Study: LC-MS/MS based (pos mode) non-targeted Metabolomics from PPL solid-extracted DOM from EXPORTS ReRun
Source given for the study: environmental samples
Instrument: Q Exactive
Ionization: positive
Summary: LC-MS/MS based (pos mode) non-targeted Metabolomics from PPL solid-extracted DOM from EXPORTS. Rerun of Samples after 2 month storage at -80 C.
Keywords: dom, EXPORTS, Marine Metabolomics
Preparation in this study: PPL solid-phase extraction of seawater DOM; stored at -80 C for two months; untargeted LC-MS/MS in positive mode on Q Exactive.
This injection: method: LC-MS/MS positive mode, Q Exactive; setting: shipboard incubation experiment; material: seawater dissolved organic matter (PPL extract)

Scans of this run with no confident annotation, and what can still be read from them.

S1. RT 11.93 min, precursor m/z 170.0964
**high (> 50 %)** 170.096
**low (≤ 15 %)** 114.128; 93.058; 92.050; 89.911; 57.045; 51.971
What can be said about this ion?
The ion is C12H12N+. This scan alone may not settle the call. (p = 0.98).
Peaks:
- 92.050 C6H6N+
- 93.058 C6H7N+•
- 170.096 C12H12N+ (precursor)

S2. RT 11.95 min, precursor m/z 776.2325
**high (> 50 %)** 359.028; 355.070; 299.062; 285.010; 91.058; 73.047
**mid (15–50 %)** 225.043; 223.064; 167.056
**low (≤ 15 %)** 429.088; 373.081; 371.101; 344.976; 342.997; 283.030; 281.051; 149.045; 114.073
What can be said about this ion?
Likely siloxane background ion. (p = 0.95)

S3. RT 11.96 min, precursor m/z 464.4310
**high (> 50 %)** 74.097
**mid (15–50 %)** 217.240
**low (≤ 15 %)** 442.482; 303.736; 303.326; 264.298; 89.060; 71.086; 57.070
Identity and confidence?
The ion is C26H58NO5+. Class: Organooxygen compounds. This scan alone may not settle the call. (p = 0.97).
Peaks:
- 57.070 C4H9+
- 71.086 C5H11+

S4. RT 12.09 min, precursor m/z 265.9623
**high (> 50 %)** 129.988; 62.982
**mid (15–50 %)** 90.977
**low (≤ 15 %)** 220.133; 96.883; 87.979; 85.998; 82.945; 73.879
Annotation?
Likely inorganic or metal-containing ion. (p = 0.80)

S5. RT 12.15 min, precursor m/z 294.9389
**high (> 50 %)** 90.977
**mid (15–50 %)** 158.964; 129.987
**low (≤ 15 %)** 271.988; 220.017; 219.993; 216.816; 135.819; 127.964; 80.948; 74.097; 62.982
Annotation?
Likely inorganic or metal-containing ion. (p = 0.80)

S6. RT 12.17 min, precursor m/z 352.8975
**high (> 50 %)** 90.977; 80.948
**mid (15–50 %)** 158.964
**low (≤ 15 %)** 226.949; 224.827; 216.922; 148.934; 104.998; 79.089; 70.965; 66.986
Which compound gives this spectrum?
Likely inorganic or metal-containing ion. (p = 0.80)

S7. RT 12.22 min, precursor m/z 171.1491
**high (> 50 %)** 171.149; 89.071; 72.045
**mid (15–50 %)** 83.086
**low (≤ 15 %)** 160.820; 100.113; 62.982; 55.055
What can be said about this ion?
Ion C9H19N2O+, likely [M+H]+ of C9H18N2O; structure open. (p = 0.89).
Peaks:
- 55.055 C4H7+
- 72.045 C3H6NO+
- 83.086 C6H11+
- 89.071 C3H9N2O+
- 100.113 C6H14N+
- 171.149 C9H19N2O+ (precursor)
Structure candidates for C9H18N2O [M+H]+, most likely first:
- 3-Cyclohexyl-1,1-dimethylurea, CN(C)C(=O)NC1CCCCC1 0.19
- not listed 0.81

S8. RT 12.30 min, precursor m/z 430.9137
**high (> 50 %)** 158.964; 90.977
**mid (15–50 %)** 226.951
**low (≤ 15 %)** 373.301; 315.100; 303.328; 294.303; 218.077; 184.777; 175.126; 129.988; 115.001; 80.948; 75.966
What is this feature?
Likely salt cluster ion: C6H6O12Na7+. (p = 0.84)

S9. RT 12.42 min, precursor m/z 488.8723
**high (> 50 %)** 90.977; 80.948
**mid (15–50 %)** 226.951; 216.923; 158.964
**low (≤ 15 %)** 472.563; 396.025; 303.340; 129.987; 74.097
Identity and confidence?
Likely inorganic or metal-containing ion. (p = 0.80)

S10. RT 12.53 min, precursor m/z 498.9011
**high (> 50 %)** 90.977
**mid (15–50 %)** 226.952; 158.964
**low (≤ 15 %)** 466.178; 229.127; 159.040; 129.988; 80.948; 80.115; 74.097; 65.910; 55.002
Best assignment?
Likely salt cluster ion: C7H3O10F6Na6+. (p = 0.96)

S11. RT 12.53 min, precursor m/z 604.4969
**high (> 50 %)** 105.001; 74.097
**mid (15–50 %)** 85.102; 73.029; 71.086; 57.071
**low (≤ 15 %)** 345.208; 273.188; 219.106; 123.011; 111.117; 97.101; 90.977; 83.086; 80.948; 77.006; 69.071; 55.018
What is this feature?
Ion formula probably C34H70NO5S+. (p = 0.64).
Peaks:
- 57.071 C4H9+
- 69.071 C5H9+
- 71.086 C5H11+
- 73.029 C3H5O2+
- 77.006 C2H5OS+
- 85.102 C6H13+
- 97.101 C7H13+
- 105.001 C3H5O2S+
- 111.117 C8H15+
- 123.011 C3H7O3S+

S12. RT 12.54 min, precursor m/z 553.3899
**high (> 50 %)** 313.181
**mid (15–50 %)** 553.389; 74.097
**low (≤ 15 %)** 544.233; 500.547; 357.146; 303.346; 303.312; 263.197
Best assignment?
Likely CCCCCCCCCCCCOC(=O)CCSCCC(=O)OCCCCCCC(O)CCCCC or a close isomer (C30H58O5S, [M+Na]+). Class: Carboxylic acids and derivatives. Another ion of the same compound would help confirm this. (p = 0.81).
Peaks:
- 313.181 C15H30NaO3S+
- 553.389 C30H58NaO5S+ (precursor)

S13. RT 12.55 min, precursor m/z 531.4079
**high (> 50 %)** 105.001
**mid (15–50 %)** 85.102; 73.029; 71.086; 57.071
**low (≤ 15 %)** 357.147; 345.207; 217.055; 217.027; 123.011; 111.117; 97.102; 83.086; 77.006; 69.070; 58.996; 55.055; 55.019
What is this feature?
Likely CCCCCCCCCCCCOC(=O)CCSCCC(=O)OCCCCCCC(O)CCCCC or a close isomer (C30H58O5S, [M+H]+). Class: Carboxylic acids and derivatives. (p = 0.86).
Peaks:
- 57.071 C4H9+
- 69.070 C5H9+
- 71.086 C5H11+
- 73.029 C3H5O2+
- 77.006 C2H5OS+
- 85.102 C6H13+
- 97.102 C7H13+
- 105.001 C3H5O2S+
- 123.011 C3H7O3S+
Structure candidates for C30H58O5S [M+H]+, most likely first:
- Didodecyl 3,3'-sulphinylbispropionate, CCCCCCCCCCCCOC(=O)CC[S+]([O-])CCC(=O)OCCCCCCCCCCCC 0.30
- CCCCCCCCCCCCOC(=O)CCSCCC(=O)OCCCCCCC(O)CCCCC 0.05
- CCCCCCCCCCCCOC(=O)CCSCC(O)C(=O)OCCCCCCCCCCCC 0.04
- CC(C)CCCCCCCCCOC(=O)CC[S+]([O-])CCC(=O)OCCCCCCCCCC(C)C (in silico) 0.03
- CCCCCCCCCCCCOC(=O)CCSCCC(=O)OCCCCCCCCCCCCO (in silico) 0.03
- not listed 0.55

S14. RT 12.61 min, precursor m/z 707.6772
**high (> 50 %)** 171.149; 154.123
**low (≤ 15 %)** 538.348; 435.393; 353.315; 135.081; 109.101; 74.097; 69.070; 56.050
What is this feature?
Ranked ion formulas (unconfirmed): C43H87N4O3+ (74% of fragment height). Small ions: 171.149 C9H19N2O+, 154.123 C9H16NO+, 109.101 C8H13+, 74.097 C4H12N+.

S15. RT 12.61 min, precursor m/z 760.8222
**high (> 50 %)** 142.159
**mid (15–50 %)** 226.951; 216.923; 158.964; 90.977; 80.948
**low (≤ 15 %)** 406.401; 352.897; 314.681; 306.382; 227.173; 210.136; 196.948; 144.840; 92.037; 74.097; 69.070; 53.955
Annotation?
Small ions: 142.159 C9H20N+, 69.070 C5H9+.

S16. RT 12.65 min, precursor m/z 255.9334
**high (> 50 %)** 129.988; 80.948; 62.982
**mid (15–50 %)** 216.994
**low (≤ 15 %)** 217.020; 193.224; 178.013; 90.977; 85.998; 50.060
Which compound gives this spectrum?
Likely inorganic or metal-containing ion. (p = 0.80)

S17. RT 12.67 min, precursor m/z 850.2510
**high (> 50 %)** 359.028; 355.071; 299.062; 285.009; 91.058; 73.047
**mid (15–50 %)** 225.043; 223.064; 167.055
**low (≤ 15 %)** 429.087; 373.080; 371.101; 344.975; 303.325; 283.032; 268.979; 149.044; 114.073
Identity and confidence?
Likely siloxane background ion. (p = 0.95)

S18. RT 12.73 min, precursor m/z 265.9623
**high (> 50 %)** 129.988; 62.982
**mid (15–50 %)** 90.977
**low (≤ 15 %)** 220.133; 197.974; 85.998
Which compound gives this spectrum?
Likely inorganic or metal-containing ion. (p = 0.80)

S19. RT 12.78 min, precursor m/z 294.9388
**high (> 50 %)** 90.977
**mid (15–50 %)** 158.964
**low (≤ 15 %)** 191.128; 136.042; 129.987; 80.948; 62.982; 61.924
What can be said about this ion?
Likely inorganic or metal-containing ion. (p = 0.80)

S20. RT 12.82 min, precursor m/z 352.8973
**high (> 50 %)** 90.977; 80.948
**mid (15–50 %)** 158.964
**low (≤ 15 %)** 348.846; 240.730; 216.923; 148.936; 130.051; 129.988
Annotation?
Likely inorganic or metal-containing ion. (p = 0.80)

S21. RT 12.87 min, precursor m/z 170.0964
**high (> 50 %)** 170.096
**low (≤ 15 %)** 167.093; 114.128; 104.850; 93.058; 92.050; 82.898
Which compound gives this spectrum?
The ion is C12H12N+. Class: Benzene and substituted derivatives. This scan alone may not settle the call. (p = 0.98).
Peaks:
- 92.050 C6H6N+
- 93.058 C6H7N+•
- 170.096 C12H12N+ (precursor)

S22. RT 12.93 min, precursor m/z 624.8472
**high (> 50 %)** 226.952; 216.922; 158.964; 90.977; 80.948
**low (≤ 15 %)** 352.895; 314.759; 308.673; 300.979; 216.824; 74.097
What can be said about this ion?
Likely inorganic or metal-containing ion. (p = 0.80)

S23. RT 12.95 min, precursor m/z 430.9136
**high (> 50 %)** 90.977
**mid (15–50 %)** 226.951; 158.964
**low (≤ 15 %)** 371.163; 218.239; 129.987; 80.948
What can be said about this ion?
Likely salt cluster ion: C6H6O12Na7+. (p = 0.84)

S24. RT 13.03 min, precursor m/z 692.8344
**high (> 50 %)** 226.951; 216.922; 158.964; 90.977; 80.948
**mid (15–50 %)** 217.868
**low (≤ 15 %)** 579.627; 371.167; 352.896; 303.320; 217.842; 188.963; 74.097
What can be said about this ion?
Likely inorganic or metal-containing ion. (p = 0.80)

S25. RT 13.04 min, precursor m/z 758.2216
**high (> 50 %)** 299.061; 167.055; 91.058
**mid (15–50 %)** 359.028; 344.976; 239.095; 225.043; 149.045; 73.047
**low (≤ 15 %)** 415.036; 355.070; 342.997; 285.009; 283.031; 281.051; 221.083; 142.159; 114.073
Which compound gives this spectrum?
Likely siloxane background ion. (p = 0.95)
